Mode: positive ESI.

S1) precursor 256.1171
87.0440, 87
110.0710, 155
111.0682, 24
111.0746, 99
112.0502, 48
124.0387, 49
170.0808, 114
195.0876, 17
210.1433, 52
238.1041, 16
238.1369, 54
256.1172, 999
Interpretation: Ion formula probably C12H18NO5+. This ion alone may not settle the call. RT 135 s.

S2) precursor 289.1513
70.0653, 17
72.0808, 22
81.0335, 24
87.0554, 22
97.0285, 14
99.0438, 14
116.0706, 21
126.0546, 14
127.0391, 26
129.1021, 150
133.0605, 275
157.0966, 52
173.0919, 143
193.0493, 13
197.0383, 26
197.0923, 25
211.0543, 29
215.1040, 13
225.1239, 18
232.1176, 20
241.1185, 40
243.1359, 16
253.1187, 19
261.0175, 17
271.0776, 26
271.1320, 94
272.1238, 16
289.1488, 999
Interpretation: By mass alone: 173.0919 C7H13N2O3+, 157.0966 C7H13N2O2+, 129.1021 C6H13N2O+, 127.0391 C6H7O3+, 126.0546 C6H8NO2+, 116.0706 C5H10NO2+, 99.0438 C5H7O2+, 97.0285 C5H5O2+, 87.0554 C3H7N2O+, 81.0335 C5H5O+, 72.0808 C4H10N+, 70.0653 C4H8N+. Formula candidates: C9H26N2O6P+ (62% of fragment height). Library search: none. RT 163 s.

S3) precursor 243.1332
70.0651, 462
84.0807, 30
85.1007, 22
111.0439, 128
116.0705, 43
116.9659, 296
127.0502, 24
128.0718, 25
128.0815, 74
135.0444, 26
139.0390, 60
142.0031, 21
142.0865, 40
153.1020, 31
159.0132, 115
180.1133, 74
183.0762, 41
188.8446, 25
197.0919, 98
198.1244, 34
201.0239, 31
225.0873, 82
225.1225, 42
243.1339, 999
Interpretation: Ion formula probably C11H19N2O4+. Class: Carboxylic acids and derivatives. (p = 0.73). RT 148 s.
Assigned peaks: 243.1339 precursor; 225.1225 C11H17N2O3+ (H2O lost); 197.0919 C9H13N2O3+ (C2H6O lost); 183.0762 C8H11N2O3+ (C3H8O lost); 153.1020 C8H13N2O+ (C3H6O3 lost); 142.0865 C7H12NO2+; 139.0390 C7H7O3+; 135.0444 C8H7O2+; 127.0502 C5H7N2O2+; 116.0705 C5H10NO2+; 111.0439 C6H7O2+; 85.1007 C6H13+; 84.0807 C5H10N+; 70.0651 C4H8N+

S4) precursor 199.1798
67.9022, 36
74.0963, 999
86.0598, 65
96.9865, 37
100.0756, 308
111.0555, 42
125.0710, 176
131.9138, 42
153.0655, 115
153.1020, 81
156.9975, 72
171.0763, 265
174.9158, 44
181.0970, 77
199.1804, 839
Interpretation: Ion formula probably C11H23N2O+. (p = 0.70). RT 177 s.
Ranked candidates for C11H22N2O [M+H]+: 3-cyclohexyl-1,1-diethylurea, CCN(CC)C(=O)NC1CCCCC1 (46%); none of these (54%)
Assigned peaks: 199.1804 precursor; 100.0756 C5H10NO+ (C6H13N lost); 86.0598 C4H8NO+; 74.0963 C4H12N+

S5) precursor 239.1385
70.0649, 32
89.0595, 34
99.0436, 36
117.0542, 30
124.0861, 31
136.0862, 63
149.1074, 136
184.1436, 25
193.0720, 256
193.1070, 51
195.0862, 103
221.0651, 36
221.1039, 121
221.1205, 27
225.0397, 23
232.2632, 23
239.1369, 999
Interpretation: By mass alone: 149.1074 C9H13N2+, 117.0542 C5H9O3+, 99.0436 C5H7O2+, 89.0595 C4H9O2+, 70.0649 C4H8N+. No confident formula. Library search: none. RT 119 s.

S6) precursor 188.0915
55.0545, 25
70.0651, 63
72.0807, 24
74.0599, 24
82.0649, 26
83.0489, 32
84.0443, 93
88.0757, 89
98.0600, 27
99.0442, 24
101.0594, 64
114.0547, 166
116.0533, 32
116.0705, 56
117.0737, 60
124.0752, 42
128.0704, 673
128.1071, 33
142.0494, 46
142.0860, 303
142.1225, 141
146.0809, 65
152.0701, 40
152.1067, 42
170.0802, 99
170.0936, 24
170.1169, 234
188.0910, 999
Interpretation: The ion is C8H14NO4+. A better scan would help confirm this. (p = 0.97). RT 164 s.
Assigned peaks: 188.0910 precursor; 170.0802 C8H12NO3+ (H2O lost); 152.0701 C8H10NO2+ (2 H2O lost); 146.0809 C6H12NO3+ (C2H2O lost); 142.0860 C7H12NO2+ (CH2O2 lost); 142.0494 C6H8NO3+ (C2H6O lost); 128.0704 C6H10NO2+ (C2H4O2 lost); 124.0752 C7H10NO+ (CH2O2 + H2O lost); 116.0705 C5H10NO2+ (C3H4O2 lost); 114.0547 C5H8NO2+ (C3H6O2 lost); 101.0594 C5H9O2+ (C3H5NO2 lost); 88.0757 C4H10NO+; 84.0443 C4H6NO+; 83.0489 C5H7O+; 70.0651 C4H8N+

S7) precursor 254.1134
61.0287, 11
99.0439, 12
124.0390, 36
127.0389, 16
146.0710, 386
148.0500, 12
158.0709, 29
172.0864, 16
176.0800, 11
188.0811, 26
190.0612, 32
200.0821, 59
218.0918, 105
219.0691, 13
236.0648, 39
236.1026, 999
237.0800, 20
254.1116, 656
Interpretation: Precursor loses H2O to 236.1026, 2 H2O to 218.0918. Formula candidates: C11H16N3O4+ (86% of fragment height). The first would be C11H15N3O4 as [M+H]+. Assuming C11H16N3O4+: fragments: 236.1026 C11H14N3O3+, 218.0918 C11H12N3O2+, 200.0821 C11H10N3O+, 146.0710 C8H8N3+. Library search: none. RT 145 s.

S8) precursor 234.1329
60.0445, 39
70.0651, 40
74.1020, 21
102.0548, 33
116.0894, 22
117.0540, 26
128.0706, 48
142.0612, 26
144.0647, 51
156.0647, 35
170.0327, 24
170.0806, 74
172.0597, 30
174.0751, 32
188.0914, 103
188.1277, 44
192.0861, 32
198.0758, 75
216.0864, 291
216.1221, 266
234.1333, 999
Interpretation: C10H20NO5+; most likely C10H19NO5 as [M+H]+. No structure assigned. (p = 0.82). RT 124 s.
Assigned peaks: 234.1333 precursor; 216.1221 C10H18NO4+ (H2O lost); 192.0861 C7H14NO5+ (C3H6 lost); 188.1277 C9H18NO3+ (CH2O2 lost); 188.0914 C8H14NO4+ (C2H6O lost); 174.0751 C7H12NO4+ (C3H8O lost); 172.0597 C7H10NO4+ (C3H10O lost); 170.0806 C8H12NO3+ (C2H8O2 lost); 156.0647 C7H10NO3+ (C3H10O2 lost); 144.0647 C6H10NO3+ (C4H10O2 lost); 128.0706 C6H10NO2+; 117.0540 C5H9O3+; 102.0548 C4H8NO2+; 70.0651 C4H8N+; 60.0445 C2H6NO+

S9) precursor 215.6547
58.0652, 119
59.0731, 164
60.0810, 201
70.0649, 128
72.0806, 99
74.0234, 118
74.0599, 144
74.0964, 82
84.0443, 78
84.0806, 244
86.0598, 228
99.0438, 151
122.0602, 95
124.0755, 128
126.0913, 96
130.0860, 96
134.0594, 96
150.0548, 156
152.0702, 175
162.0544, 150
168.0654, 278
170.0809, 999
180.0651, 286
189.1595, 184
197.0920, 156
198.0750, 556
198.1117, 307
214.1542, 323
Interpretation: No confident formula. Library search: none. RT 151 s.

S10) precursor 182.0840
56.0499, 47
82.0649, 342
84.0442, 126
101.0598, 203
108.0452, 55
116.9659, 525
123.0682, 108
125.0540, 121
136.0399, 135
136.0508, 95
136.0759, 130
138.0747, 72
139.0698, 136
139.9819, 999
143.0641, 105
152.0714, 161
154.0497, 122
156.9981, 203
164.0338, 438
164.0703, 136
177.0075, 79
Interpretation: No confident formula. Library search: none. RT 165 s.

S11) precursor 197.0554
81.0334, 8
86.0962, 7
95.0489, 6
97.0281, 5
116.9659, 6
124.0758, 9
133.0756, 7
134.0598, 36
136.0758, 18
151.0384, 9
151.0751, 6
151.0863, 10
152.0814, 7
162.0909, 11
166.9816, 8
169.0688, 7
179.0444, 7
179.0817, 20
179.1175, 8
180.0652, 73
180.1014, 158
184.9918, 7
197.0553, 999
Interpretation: No confident formula. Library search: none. RT 119 s.

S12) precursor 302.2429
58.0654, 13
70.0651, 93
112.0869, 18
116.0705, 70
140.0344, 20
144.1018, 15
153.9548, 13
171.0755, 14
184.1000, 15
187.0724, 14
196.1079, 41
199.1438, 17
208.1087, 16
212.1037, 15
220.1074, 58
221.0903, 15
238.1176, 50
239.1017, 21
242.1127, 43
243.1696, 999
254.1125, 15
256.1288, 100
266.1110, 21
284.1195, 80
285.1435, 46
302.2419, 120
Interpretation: Precursor loses C3H9N to 243.1696. By mass alone: 116.0705 C5H10NO2+, 70.0651 C4H8N+. Formula candidates: C15H32N3O3+ (46% of fragment height). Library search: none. RT 119 s.

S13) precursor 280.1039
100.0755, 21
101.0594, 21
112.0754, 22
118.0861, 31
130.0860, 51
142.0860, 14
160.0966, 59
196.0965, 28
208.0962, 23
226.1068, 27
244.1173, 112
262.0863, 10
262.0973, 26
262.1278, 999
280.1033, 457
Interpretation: By mass alone: 160.0966 C7H14NO3+, 130.0860 C6H12NO2+. No confident formula. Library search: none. RT 156 s.

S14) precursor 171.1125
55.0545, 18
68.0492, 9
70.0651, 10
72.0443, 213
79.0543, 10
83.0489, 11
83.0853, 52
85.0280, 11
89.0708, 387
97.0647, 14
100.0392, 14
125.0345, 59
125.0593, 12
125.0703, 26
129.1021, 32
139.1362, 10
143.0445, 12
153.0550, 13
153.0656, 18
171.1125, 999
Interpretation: C8H15N2O2+; most likely C8H14N2O2 as [M+H]+. No structure assigned. (p = 0.72). RT 143 s.
Assigned peaks: 171.1125 precursor; 129.1021 C6H13N2O+ (C2H2O lost); 125.0703 C6H9N2O+ (C2H6O lost); 89.0708 C3H9N2O+ (C5H6O lost); 83.0853 C6H11+ (C2H4N2O2 lost); 72.0443 C3H6NO+ (C5H9NO lost); 55.0545 C4H7+

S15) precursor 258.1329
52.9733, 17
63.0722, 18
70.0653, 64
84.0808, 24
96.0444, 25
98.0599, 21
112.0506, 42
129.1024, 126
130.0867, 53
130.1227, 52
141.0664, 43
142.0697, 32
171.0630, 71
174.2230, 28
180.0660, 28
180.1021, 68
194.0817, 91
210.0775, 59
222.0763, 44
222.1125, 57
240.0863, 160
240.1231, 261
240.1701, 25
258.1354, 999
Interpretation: Precursor loses H2O to 240.1231, 2 H2O to 222.1125. By mass alone: 130.1227 C7H16NO+, 129.1024 C6H13N2O+, 112.0506 C4H6N3O+, 98.0599 C5H8NO+, 96.0444 C5H6NO+, 84.0808 C5H10N+, 70.0653 C4H8N+. Commonly read as 70.0653 (proline immonium), though other structures fit. No confident formula. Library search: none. RT 146 s.

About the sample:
Source: Homo sapiens
Preparation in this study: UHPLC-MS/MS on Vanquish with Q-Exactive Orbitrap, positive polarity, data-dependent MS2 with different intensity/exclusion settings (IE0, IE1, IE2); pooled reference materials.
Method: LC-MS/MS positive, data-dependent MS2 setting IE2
Treatment: vegan diet
Extract: wet
Material: stool
Data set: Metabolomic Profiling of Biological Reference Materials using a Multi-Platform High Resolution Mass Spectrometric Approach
